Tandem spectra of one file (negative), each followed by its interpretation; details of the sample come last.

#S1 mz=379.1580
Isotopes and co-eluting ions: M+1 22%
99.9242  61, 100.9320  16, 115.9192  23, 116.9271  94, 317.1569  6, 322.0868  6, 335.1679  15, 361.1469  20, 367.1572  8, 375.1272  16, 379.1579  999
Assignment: Precursor loses H2O to 361.1469, CO2 to 335.1679. No confident formula. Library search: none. Eluted at 5.0 min. Energy setting: 21.5.

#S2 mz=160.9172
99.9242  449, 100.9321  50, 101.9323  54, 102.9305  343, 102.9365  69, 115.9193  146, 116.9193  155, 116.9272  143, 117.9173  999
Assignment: Likely inorganic or metal-containing ion. The spectrum may be mixed. Eluted at 4.9 min. Energy setting: 21.5.

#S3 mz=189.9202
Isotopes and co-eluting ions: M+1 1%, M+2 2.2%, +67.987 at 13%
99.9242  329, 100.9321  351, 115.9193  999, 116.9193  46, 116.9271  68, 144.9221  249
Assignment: Likely inorganic or metal-containing ion. Eluted at 5.1 min. Energy setting: 21.5.

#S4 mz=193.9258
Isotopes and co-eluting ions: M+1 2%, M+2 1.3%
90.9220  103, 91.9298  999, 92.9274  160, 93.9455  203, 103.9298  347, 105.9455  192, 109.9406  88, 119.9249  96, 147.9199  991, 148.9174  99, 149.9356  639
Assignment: Likely inorganic or metal-containing ion. Eluted at 4.9 min. Energy setting: 21.5.

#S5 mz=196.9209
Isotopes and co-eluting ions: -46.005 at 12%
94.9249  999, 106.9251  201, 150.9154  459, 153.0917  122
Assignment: Likely inorganic or metal-containing ion. A better scan would help confirm this. Eluted at 4.9 min. Energy setting: 21.5.

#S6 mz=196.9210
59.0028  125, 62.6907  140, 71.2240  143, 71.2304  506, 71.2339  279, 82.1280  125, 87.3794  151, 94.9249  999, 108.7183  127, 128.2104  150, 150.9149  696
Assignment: Likely inorganic or metal-containing ion. A better scan would help confirm this. Eluted at 5.2 min. Energy setting: 21.5.

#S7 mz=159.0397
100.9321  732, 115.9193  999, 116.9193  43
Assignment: Likely inorganic or metal-containing ion. The spectrum may be mixed. Eluted at 4.9 min. Energy setting: 21.5.

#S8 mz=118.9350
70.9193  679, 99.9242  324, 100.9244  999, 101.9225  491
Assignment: Likely inorganic or metal-containing ion. A better scan would help confirm this. The spectrum may be mixed. Eluted at 5.2 min. Energy setting: 21.5.

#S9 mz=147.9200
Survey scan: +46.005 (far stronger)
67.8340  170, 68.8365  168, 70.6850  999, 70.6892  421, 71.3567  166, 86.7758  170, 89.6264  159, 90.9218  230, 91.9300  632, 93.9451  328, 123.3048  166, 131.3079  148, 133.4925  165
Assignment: Likely inorganic or metal-containing ion. A better scan would help confirm this. Eluted at 5.1 min. Energy setting: 21.5.

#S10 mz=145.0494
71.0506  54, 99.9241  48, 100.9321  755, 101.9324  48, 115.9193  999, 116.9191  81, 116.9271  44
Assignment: Likely inorganic or metal-containing ion. The spectrum may be mixed. Eluted at 5.1 min. Energy setting: 21.5.

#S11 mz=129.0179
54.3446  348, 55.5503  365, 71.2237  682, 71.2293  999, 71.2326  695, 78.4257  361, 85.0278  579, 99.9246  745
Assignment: Likely inorganic or metal-containing ion. A better scan would help confirm this. The spectrum may be mixed. Eluted at 4.9 min. Energy setting: 21.5.

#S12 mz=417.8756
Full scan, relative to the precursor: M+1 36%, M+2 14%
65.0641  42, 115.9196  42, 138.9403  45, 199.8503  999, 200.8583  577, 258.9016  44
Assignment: Likely inorganic or metal-containing ion. Eluted at 5.1 min. Energy setting: 21.5.

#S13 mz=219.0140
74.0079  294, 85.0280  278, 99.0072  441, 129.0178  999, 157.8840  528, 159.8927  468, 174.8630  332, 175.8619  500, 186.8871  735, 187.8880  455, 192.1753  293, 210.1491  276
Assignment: Likely inorganic or metal-containing ion. The spectrum may be mixed. Eluted at 4.9 min. Energy setting: 21.5.

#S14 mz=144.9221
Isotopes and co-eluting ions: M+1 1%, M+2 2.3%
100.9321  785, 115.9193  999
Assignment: Likely inorganic or metal-containing ion. Eluted at 5.1 min. Energy setting: 21.5.

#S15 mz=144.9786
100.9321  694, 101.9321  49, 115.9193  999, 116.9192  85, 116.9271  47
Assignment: Likely inorganic or metal-containing ion. The spectrum may be mixed. Eluted at 5.1 min. Energy setting: 21.5.

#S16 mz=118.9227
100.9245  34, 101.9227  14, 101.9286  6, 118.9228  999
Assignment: Likely inorganic or metal-containing ion. Eluted at 5.2 min. Energy setting: 21.5.

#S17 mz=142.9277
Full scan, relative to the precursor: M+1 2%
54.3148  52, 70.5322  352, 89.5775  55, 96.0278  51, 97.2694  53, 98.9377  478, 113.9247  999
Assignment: Likely inorganic or metal-containing ion. A better scan would help confirm this. Eluted at 5.0 min. Energy setting: 21.5.

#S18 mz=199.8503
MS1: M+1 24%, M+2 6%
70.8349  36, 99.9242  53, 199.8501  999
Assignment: Likely inorganic or metal-containing ion. A better scan would help confirm this. Eluted at 5.0 min. Energy setting: 21.5.

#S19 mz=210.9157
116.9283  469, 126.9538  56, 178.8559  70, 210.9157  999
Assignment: Likely inorganic or metal-containing ion. A better scan would help confirm this. Eluted at 5.1 min. Energy setting: 21.5.

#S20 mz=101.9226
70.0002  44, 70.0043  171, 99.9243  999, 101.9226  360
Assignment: Likely inorganic or metal-containing ion. The spectrum may be mixed. Eluted at 5.1 min. Energy setting: 21.5.

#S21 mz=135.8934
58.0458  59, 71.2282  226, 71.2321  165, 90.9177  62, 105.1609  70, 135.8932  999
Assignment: Likely inorganic or metal-containing ion. A better scan would help confirm this. Eluted at 5.1 min. Energy setting: 21.5.

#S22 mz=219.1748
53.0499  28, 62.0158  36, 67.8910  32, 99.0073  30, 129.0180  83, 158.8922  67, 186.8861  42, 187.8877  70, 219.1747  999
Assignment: Best ion formula, uncertain: C15H23O-. A better scan would help confirm this. The spectrum may be mixed. Eluted at 4.9 min. Energy setting: 21.5.

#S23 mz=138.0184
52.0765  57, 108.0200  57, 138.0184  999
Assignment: Likely inorganic or metal-containing ion. A better scan would help confirm this. Eluted at 4.9 min. Energy setting: 21.5.

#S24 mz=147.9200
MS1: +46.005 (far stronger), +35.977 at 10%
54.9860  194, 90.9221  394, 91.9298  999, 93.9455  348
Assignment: Likely inorganic or metal-containing ion. A better scan would help confirm this. Eluted at 5.0 min. Energy setting: 21.5.

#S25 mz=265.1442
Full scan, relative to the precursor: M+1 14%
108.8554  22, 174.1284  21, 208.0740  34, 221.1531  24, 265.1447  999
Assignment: Best ion formula, uncertain: C15H21O4-. Eluted at 4.9 min. Energy setting: 21.5.

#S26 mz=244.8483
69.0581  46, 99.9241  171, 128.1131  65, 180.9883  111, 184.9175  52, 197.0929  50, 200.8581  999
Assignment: Likely inorganic or metal-containing ion. A better scan would help confirm this. Eluted at 5.1 min. Energy setting: 21.5.

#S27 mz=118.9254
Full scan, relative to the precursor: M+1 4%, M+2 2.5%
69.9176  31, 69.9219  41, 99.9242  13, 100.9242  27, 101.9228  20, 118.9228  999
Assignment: Likely inorganic or metal-containing ion. Eluted at 5.1 min. Energy setting: 21.5.

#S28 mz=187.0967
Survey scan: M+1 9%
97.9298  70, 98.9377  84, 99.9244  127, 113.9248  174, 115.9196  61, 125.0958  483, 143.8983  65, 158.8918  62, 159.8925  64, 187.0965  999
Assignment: Likely inorganic or metal-containing ion. A better scan would help confirm this. Eluted at 5.2 min. Energy setting: 21.5.

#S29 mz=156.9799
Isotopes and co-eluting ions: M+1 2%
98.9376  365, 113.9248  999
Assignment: Likely inorganic or metal-containing ion. Eluted at 5.0 min. Energy setting: 21.5.

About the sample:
Sample origin: Solanum lycopersicum
Mass spectrometer: Thermo Q Exactive Plus Orbitrap
Sample: treatment: hypoxia (48 h waterlogging); material: roots; method: C30 reversed phase, negative mode; extract: isopropanol/chloroform/methanol lipid extraction; strain: Moneymaker; chromatography: Reversed phase; Thermo Accucore C30 (150 x 2.1mm,2.6um)
Data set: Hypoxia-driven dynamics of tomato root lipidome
